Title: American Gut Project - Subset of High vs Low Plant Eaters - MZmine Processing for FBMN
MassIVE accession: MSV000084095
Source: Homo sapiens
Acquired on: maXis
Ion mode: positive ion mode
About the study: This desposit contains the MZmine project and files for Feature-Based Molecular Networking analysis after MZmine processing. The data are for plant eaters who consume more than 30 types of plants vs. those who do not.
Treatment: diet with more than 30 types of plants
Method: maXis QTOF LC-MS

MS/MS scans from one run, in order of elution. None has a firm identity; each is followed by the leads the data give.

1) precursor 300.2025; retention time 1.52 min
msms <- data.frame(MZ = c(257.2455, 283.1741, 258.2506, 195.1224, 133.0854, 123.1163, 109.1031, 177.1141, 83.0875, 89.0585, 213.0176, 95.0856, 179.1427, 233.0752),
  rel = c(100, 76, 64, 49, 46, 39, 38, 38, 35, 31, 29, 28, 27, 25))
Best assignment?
Precursor loses NH3 to 283.1741. By mass alone: 123.1163 C9H15+, 95.0856 C7H11+, 89.0585 C4H9O2+. Often a marker: 89.0585 (polyethylene glycol unit); isomers are possible.

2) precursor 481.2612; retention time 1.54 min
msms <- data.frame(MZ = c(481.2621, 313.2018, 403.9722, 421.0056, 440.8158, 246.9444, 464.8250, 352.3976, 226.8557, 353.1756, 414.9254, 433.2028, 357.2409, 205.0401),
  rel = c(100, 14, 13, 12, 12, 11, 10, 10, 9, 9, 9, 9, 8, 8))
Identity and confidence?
Ion formula probably C20H42NaO11+. Another ion of the same compound would help confirm this.

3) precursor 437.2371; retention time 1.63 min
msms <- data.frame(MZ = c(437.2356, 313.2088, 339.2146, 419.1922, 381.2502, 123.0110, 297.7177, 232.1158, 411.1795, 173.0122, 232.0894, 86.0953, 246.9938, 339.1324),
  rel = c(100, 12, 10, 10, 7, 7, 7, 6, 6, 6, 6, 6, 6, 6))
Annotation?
By mass alone: 86.0953 C5H12N+. Often a marker: 86.0953 (leucine or isoleucine immonium); isomers are possible.

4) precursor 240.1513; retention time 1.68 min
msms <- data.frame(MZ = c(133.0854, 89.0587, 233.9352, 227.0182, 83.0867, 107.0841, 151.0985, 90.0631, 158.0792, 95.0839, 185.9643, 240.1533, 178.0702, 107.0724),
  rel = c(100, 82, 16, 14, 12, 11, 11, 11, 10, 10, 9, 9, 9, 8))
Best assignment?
By mass alone: 107.0841 C8H11+.

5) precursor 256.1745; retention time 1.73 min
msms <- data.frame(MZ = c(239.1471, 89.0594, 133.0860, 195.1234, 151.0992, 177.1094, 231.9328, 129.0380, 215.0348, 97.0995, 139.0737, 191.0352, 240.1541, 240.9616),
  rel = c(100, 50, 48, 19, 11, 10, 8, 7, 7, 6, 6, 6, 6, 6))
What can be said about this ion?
Precursor loses NH3 to 239.1471. Ion formula probably C10H26NO6+. Another ion of the same compound would help confirm this. Estimated probability 0.72.

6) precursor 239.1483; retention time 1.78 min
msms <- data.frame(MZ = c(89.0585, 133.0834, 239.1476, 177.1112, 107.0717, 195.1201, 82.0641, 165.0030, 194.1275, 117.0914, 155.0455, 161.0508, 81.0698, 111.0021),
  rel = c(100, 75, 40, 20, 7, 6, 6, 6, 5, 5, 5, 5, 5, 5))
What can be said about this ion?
[M+H]+ of C10H22O6, probably pentaethylene glycol, OCCOCCOCCOCCOCCO. This scan alone may not settle the call. Estimated probability 0.80.
Chance of each structure for C10H22O6 [M+H]+: pentaethylene glycol, OCCOCCOCCOCCOCCO: 0.80 | other: 0.20

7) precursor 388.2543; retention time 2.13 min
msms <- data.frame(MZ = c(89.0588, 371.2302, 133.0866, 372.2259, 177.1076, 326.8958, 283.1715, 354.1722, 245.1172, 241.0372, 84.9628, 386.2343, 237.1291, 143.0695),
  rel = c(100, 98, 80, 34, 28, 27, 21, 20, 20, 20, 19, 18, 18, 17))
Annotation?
[M+NH4]+ of C16H34O9, probably Octaethylene glycol, OCCOCCOCCOCCOCCOCCOCCOCCO.

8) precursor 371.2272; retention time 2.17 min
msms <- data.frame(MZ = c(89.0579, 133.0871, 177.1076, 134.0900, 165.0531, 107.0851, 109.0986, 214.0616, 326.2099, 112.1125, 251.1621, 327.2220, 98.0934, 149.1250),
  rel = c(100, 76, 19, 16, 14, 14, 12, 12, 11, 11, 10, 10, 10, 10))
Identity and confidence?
The ion is C16H35O9+. This scan alone may not settle the call. Much of the strong signal is not assigned to this ion.

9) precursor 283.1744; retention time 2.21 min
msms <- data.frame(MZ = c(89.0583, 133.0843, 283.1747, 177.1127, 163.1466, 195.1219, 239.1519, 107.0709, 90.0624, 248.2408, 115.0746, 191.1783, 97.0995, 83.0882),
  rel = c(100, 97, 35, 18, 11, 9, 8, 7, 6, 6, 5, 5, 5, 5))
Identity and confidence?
Tentatively Hexaethylene glycol, OCCOCCOCCOCCOCCOCCO (C12H26O7, [M+H]+). This scan alone may not settle the call. Estimated probability 0.54.
Chance of each structure for C12H26O7 [M+H]+: Hexaethylene glycol, OCCOCCOCCOCCOCCOCCO: 0.54 | other: 0.46

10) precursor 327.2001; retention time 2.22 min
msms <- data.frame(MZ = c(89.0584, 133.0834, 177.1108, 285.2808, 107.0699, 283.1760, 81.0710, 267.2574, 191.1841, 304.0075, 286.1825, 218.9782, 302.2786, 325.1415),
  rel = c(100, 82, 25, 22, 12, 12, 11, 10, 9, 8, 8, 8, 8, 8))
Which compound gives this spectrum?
Tentatively heptaethylene glycol, OCCOCCOCCOCCOCCOCCOCCO (C14H30O8, [M+H]+). Estimated probability 0.58.
Chance of each structure for C14H30O8 [M+H]+: heptaethylene glycol, OCCOCCOCCOCCOCCOCCOCCO: 0.58 | other: 0.42

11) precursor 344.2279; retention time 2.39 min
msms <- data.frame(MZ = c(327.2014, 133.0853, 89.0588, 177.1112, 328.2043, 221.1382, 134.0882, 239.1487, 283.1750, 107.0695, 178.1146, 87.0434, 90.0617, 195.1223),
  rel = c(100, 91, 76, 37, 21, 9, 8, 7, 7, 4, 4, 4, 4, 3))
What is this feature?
Tentatively heptaethylene glycol, OCCOCCOCCOCCOCCOCCOCCO (C14H30O8, [M+NH4]+). Estimated probability 0.54.
Chance of each structure for C14H30O8 [M+NH4]+: heptaethylene glycol, OCCOCCOCCOCCOCCOCCOCCO: 0.54 | other: 0.46

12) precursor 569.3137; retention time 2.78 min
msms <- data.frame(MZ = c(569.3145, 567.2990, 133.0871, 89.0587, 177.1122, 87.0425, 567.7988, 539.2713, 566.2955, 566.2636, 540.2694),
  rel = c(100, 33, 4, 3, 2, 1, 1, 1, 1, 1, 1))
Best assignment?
By mass alone: 89.0587 C4H9O2+.

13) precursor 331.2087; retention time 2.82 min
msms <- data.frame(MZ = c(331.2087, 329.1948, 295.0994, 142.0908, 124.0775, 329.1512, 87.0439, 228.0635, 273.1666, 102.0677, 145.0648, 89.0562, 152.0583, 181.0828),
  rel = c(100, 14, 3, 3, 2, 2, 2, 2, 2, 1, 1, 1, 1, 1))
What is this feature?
By mass alone: 87.0439 C4H7O2+.

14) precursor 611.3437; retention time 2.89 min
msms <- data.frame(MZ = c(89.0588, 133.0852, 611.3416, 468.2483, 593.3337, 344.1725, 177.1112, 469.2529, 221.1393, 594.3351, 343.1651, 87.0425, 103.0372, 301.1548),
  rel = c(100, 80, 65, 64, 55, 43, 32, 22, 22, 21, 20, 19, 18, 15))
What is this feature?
Likely formula C33H46N4O7 ([M+H]+, ion C33H47N4O7+). Estimated probability 0.90.

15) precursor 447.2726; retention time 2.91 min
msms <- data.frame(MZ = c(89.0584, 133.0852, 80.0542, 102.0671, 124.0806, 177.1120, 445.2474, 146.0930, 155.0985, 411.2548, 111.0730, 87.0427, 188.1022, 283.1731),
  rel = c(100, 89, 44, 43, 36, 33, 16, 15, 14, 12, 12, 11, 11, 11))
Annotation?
By mass alone: 89.0584 C4H9O2+, 87.0427 C4H7O2+. Often a marker: 89.0584 (polyethylene glycol unit); isomers are possible.

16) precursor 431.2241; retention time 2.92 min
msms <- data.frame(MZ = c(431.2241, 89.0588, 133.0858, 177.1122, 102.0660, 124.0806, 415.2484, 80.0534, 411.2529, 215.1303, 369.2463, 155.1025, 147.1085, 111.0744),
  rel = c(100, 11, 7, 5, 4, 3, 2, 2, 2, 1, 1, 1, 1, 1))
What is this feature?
Likely formula C19H36O9 ([M+Na]+, ion C19H36NaO9+). Another ion of the same compound would help confirm this. Estimated probability 0.83.

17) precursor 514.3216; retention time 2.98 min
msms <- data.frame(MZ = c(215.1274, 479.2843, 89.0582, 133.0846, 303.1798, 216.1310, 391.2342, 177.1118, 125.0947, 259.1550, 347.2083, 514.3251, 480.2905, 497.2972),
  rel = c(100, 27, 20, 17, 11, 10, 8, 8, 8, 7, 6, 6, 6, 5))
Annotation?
Precursor loses H2O + NH3 to 479.2843. Fragment formulas: 479.2843 C23H43O10+, 215.1274 C11H19O4+, 177.1118 C8H17O4+, 133.0846 C6H13O3+, 125.0947 C8H13O+, 89.0582 C4H9O2+. Likely formula C23H44O11 ([M+NH4]+, ion C23H48NO11+). Estimated probability 0.78.

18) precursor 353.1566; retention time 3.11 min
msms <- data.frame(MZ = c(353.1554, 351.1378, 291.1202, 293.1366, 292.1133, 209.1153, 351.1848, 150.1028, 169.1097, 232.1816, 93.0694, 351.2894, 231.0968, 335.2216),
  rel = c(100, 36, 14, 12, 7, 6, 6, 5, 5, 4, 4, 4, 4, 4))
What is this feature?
Ion formula probably C16H26NaO7+.

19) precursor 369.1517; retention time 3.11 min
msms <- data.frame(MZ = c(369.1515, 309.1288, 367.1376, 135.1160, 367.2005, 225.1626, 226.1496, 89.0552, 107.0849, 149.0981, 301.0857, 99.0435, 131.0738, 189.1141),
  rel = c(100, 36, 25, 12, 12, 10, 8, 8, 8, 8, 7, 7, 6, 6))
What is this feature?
Precursor loses C2H4O2 to 309.1288. Peaks explained: 309.1288 C14H22NaO6+, 135.1160 C10H15+, 107.0849 C8H11+, 99.0435 C5H7O2+. Ion formula probably C16H26NaO8+.

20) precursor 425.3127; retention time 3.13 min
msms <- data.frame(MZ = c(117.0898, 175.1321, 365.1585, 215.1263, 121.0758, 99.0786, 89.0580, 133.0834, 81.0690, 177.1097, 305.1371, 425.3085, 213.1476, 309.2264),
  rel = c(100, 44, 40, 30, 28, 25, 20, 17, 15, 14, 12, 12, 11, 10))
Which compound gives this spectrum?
Ion formula probably C21H45O8+. This scan alone may not settle the call. Estimated probability 0.76.

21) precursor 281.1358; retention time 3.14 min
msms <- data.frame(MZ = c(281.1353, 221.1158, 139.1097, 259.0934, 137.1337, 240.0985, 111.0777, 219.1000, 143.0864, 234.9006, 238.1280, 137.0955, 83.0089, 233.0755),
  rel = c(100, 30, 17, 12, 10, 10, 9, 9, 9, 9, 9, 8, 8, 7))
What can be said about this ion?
Ion formula probably C13H22NaO5+. This scan alone may not settle the call.

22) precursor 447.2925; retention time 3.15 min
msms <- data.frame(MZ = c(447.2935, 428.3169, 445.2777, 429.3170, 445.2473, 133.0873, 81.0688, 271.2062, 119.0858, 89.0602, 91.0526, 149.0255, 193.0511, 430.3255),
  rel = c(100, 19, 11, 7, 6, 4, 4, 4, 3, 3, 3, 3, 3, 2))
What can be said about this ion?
Ion formula probably C21H44NaO8+. Another ion of the same compound would help confirm this.

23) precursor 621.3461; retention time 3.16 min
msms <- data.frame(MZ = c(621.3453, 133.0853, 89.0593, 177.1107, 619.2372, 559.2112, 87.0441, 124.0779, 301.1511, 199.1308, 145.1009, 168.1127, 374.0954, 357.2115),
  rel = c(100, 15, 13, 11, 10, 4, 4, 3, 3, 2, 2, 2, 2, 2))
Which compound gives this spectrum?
By mass alone: 145.1009 C11H13+, 89.0593 C4H9O2+, 87.0441 C4H7O2+. Often a marker: 89.0593 (polyethylene glycol unit); isomers are possible.

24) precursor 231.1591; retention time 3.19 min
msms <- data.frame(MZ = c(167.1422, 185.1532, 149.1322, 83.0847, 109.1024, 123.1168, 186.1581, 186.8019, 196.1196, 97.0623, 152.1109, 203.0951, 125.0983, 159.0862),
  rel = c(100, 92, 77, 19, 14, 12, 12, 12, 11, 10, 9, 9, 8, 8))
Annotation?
Precursor loses CH2O2 to 185.1532, CH2O2 + H2O to 167.1422. Main product ions: 185.1532 C11H21O2+, 167.1422 C11H19O+, 149.1322 C11H17+. Likely formula C12H22O4 ([M+H]+, ion C12H23O4+). Estimated probability 0.81.

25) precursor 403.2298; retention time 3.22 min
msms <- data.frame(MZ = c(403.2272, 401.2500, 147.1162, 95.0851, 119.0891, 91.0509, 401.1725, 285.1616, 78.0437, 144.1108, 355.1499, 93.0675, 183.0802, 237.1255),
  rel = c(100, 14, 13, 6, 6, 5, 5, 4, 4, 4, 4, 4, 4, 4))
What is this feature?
Ion formula probably C24H35O3S+.

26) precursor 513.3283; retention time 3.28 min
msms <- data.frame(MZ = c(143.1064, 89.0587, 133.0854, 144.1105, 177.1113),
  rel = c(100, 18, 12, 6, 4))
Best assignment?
Peaks explained: 143.1064 C8H15O2+, 133.0854 C6H13O3+, 89.0587 C4H9O2+. Tentatively CCCCCC(=O)OCCOCCOCCOCCOCCOCCOCCOCCOCCO (C24H48O11, [M+H]+). Estimated probability 0.58.
Chance of each structure for C24H48O11 [M+H]+: CCCCCC(=O)OCCOCCOCCOCCOCCOCCOCCOCCOCCO: 0.58 | other: 0.42

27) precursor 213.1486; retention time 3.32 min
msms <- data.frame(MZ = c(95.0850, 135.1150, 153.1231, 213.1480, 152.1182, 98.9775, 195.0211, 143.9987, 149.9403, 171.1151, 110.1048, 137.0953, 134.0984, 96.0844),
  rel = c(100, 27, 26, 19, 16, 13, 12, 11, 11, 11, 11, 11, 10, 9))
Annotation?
The ion is C12H21O3+.

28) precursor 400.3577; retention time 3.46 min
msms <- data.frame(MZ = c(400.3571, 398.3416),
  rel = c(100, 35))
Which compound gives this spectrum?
Ion formula probably C27H46NO+. This scan alone may not settle the call.

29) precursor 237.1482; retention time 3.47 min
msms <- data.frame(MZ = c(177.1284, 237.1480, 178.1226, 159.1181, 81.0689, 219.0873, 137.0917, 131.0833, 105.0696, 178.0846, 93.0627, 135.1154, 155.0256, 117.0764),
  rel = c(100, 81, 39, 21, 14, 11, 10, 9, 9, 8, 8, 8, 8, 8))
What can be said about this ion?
Peaks explained: 135.1154 C10H15+, 105.0696 C8H9+, 81.0689 C6H9+. Ion formula probably C14H21O3+.
